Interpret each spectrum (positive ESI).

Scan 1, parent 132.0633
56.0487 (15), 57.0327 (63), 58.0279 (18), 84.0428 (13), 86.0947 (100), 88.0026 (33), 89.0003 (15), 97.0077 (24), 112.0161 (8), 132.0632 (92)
Small ions: 58.0279 C2H4NO+, 57.0327 C3H5O+, 56.0487 C3H6N+. It comes off at 7.1 min.

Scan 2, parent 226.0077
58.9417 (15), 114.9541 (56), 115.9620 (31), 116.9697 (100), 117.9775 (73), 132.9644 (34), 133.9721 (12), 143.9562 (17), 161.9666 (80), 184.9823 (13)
Likely inorganic or metal-containing ion. Confidence 0.80. It comes off at 7.1 min.

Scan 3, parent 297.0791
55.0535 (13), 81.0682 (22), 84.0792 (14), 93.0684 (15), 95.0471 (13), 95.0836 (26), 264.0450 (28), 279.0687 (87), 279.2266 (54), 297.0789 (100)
Small ions: 84.0792 C5H10N+, 55.0535 C4H7+. Commonly read as 84.0792 (lysine or pipecolate immonium), though other structures fit. It comes off at 7.1 min.

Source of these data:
Sample origin: Mus musculus
Acquired on: Q Exactive
Material: feces
Strain: C57BL/6J
Method: Q Exactive
Title: Hyperglycemic Gut Antibiotic Resilience
Keywords: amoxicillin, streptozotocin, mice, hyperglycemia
